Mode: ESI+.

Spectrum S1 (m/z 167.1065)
79.0537 | 17 <C6H7+ (C4H8O2 lost)> / 80.0184 | 4 / 93.0696 | 8 <C7H9+ (C3H6O2 lost)> / 107.0483 | 5 <C7H7O+ (C3H8O lost)> / 107.0853 | 17 <C8H11+ (C2H4O2 lost)> /
109.0639 | 5 <C7H9O+ (C3H6O lost)> / 111.0435 | 7 <C6H7O2+ (C4H8 lost)> / 121.0644 | 23 <C8H9O+ (C2H6O lost)> / 121.1008 | 15 <C9H13+ (CH2O2 lost)> / 123.0798 | 8 <C8H11O+ (C2H4O lost)> /
125.0586 | 18 <C7H9O2+ (C3H6 lost)> / 125.0952 | 7 <C8H13O+ (C2H2O lost)> / 139.0379 | 11 / 139.0749 | 21 <C8H11O2+ (C2H4 lost)> / 143.9666 | 9 /
149.0592 | 21 / 149.0954 | 16 <C10H13O+ (H2O lost)> / 167.1050 | 100 <C10H15O2+ (precursor)>
What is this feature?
Likely formula C10H14O2 ([M+H]+, ion C10H15O2+). RT 15.4 min.

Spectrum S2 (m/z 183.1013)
95.0489 | 8 <C6H7O+ (C4H8O2 lost)> / 105.0329 | 100 <C7H5O+ (C3H10O2 lost)> / 123.0435 | 9 <C7H7O2+ (C3H8O lost)> / 123.0799 | 15 <C8H11O+ (C2H4O2 lost)> / 132.9586 | 10 /
137.0594 | 16 <C8H9O2+ (C2H6O lost)> / 137.0956 | 17 <C9H13O+ (CH2O2 lost)> / 139.0748 | 7 <C8H11O2+ (C2H4O lost)> / 141.0691 | 6 / 155.0483 | 7 /
155.0699 | 8 <C8H11O3+ (C2H4 lost)> / 155.0855 | 13 / 155.9739 | 44 / 165.0542 | 11 / 165.0899 | 19 <C10H13O2+ (H2O lost)> /
169.9722 | 7 / 177.9556 | 33 / 183.1015 | 58 <C10H15O3+ (precursor)>
What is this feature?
Likely formula C10H14O3 ([M+H]+, ion C10H15O3+). RT 15.8 min.

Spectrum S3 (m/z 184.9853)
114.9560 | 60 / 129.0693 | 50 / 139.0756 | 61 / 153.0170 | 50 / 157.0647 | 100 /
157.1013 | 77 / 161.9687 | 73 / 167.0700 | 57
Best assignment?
Likely inorganic or metal-containing ion. This scan alone may not settle the call. RT 15.6 min.

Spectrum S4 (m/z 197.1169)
95.0848 | 9 <C7H11+ (C4H6O3 lost)> / 109.0634 | 10 <C7H9O+ (C4H8O2 lost)> / 123.0794 | 10 <C8H11O+ (C3H6O2 lost)> / 127.0739 | 10 <C7H11O2+ (C4H6O lost)> / 133.0997 | 10 <C10H13+ (CH2O2 + H2O lost)> /
135.1164 | 21 <C10H15+ (CH2O3 lost)> / 137.0585 | 18 <C8H9O2+ (C3H8O lost)> / 137.0953 | 9 <C9H13O+ (C2H4O2 lost)> / 151.0378 | 10 / 151.0750 | 25 <C9H11O2+ (C2H6O lost)> /
151.1102 | 10 <C10H15O+ (CH2O2 lost)> / 165.0527 | 10 / 169.0634 | 12 / 169.0847 | 10 <C9H13O3+ (C2H4 lost)> / 179.0709 | 23 /
179.1060 | 50 <C11H15O2+ (H2O lost)> / 187.0534 | 6 / 197.1157 | 100 <C11H17O3+ (precursor)>
Which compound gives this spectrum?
Tentatively Loliolide, CC1(C)CC(O)CC2(C)OC(=O)C=C12 or a related isomer (C11H16O3, [M+H]+). RT 16.0 min.
Candidates for C11H16O3 [M+H]+, with the chance of each: Loliolide, CC1(C)CC(O)CC2(C)OC(=O)C=C12 0.24; none of these 0.76

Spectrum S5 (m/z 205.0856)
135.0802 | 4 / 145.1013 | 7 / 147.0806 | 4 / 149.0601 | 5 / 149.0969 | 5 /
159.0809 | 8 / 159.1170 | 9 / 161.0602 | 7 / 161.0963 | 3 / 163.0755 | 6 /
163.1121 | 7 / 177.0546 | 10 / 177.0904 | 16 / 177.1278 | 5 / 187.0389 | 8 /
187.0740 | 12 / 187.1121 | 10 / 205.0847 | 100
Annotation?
Composition C12H13O3+; not identified further. This scan alone may not settle the call. RT 16.0 min.

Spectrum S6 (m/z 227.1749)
100.1115 | 63 <C6H14N+ (C6H9NO2 lost)> / 117.1595 | 2 / 171.0793 | 1 / 183.0793 | 2 / 185.0958 | 2 /
199.0740 | 2 / 209.1639 | 38 <C12H21N2O+ (H2O lost)> / 227.1745 | 100 <C12H23N2O2+ (precursor)>
Which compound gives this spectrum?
[M+H]+ of C12H22N2O2; best candidate, uncertain: 1,8-diazacyclotetradecane-2,7-dione, O=C1CCCCC(=O)NCCCCCCN1. RT 15.3 min.
Candidates for C12H22N2O2 [M+H]+, with the chance of each: 1,8-diazacyclotetradecane-2,7-dione, O=C1CCCCC(=O)NCCCCCCN1 0.63; none of these 0.37

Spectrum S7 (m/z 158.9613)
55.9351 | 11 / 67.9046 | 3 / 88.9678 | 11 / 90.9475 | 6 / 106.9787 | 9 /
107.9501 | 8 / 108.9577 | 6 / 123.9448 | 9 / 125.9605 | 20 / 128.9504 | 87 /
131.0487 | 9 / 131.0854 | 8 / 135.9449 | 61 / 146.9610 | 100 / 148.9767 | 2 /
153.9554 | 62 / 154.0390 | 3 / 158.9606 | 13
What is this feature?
Likely inorganic or metal-containing ion. RT 15.5 min.

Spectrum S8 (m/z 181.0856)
93.0693 | 6 <C7H9+ (C3H4O3 lost)> / 107.0851 | 5 <C8H11+ (C2H2O3 lost)> / 111.0426 | 3 <C6H7O2+ (C4H6O lost)> / 121.0641 | 9 <C8H9O+ (C2H4O2 lost)> / 121.1005 | 6 /
135.0432 | 4 <C8H7O2+ (C2H6O lost)> / 135.0800 | 19 <C9H11O+ (CH2O2 lost)> / 135.1159 | 4 / 137.0952 | 3 <C9H13O+ (CO2 lost)> / 139.0741 | 13 <C8H11O2+ (C2H2O lost)> /
152.0280 | 3 / 153.0534 | 7 <C8H9O3+ (C2H4 lost)> / 153.0686 | 3 / 153.0907 | 10 <C9H13O2+ (CO lost)> / 163.0376 | 4 /
163.0748 | 13 <C10H11O2+ (H2O lost)> / 163.1115 | 10 / 181.0849 | 100 <C10H13O3+ (precursor)>
Which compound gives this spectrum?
Likely formula C10H12O3 ([M+H]+, ion C10H13O3+). RT 16.0 min.

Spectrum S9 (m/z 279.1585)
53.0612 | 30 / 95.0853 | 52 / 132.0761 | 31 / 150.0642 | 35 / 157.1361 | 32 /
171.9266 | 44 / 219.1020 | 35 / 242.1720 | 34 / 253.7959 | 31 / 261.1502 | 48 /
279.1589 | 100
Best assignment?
Composition C16H23O4+; not identified further. This scan alone may not settle the call. RT 15.9 min.

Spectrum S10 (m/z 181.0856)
58.9376 | 4 / 70.9013 | 4 / 93.0700 | 8 <C7H9+ (C3H4O3 lost)> / 106.8718 | 4 / 107.0854 | 8 <C8H11+ (C2H2O3 lost)> /
113.9019 | 4 / 114.9938 | 4 / 121.0646 | 12 <C8H9O+ (C2H4O2 lost)> / 121.1013 | 9 / 135.0800 | 21 <C9H11O+ (CH2O2 lost)> /
135.1163 | 6 / 137.0596 | 4 <C8H9O2+ (C2H4O lost)> / 139.0754 | 10 <C8H11O2+ (C2H2O lost)> / 145.0400 | 4 / 153.0913 | 10 /
163.0753 | 19 <C10H11O2+ (H2O lost)> / 163.1118 | 8 / 181.0860 | 100 <C10H13O3+ (precursor)>
What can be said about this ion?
Likely formula C10H12O3 ([M+H]+, ion C10H13O3+). RT 15.5 min.

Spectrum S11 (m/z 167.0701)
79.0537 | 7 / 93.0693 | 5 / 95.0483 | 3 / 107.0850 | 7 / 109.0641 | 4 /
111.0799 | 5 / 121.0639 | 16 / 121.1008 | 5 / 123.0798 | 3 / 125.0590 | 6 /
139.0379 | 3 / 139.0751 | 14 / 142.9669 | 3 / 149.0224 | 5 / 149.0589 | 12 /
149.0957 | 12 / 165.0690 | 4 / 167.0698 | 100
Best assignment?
Precursor loses H2O to 149.0589, CO to 139.0751, C2H2O to 125.0590, CH2O2 to 121.0639. Fragments with one fitting formula: 139.0751 C8H11O2+, 139.0379 C7H7O3+, 125.0590 C7H9O2+, 123.0798 C8H11O+, 121.0639 C8H9O+, 111.0799 C7H11O+, 109.0641 C7H9O+, 107.0850 C8H11+, 95.0483 C6H7O+, 93.0693 C7H9+, 79.0537 C6H7+. RT 16.0 min.

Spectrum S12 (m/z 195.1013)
93.0691 | 5 <C7H9+ (C4H6O3 lost)> / 107.0850 | 5 <C8H11+ (C3H4O3 lost)> / 117.0756 | 5 / 121.0631 | 7 / 131.0843 | 4 <C10H11+ (CH2O2 + H2O lost)> /
135.0795 | 13 <C9H11O+ (C2H4O2 lost)> / 135.1158 | 11 / 137.0951 | 6 <C9H13O+ (C2H2O2 lost)> / 139.0737 | 6 <C8H11O2+ (C3H4O lost)> / 149.0583 | 10 <C9H9O2+ (C2H6O lost)> /
149.0960 | 22 <C10H13O+ (CH2O2 lost)> / 153.0896 | 9 <C9H13O2+ (C2H2O lost)> / 167.0689 | 13 <C9H11O3+ (C2H4 lost)> / 167.1047 | 8 / 177.0524 | 11 /
177.0904 | 26 <C11H13O2+ (H2O lost)> / 177.1250 | 7 / 195.1002 | 100 <C11H15O3+ (precursor)>
What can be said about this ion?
Likely formula C11H14O3 ([M+H]+, ion C11H15O3+). RT 15.9 min.

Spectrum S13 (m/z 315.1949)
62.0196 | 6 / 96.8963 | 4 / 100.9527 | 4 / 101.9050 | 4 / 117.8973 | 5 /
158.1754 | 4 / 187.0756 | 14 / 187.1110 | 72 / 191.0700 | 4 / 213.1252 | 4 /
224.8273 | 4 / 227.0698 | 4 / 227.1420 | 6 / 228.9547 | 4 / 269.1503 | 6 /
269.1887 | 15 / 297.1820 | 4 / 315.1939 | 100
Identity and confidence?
Precursor loses CH2O2 to 269.1887. Tentative formulas, best first: C20H27O3+, score 0.40. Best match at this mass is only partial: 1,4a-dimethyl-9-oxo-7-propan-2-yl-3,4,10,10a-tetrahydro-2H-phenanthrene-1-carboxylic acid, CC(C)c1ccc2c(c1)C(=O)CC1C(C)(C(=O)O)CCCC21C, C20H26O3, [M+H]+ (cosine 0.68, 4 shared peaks). RT 15.8 min.

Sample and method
Source given for the study: environmental samples
Mass spectrometer: LTQ Orbitrap Elite
Study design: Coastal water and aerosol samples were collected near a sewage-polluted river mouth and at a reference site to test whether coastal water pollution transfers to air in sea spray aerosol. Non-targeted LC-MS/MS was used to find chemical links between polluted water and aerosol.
Material: sea spray aerosol on filter
Dataset: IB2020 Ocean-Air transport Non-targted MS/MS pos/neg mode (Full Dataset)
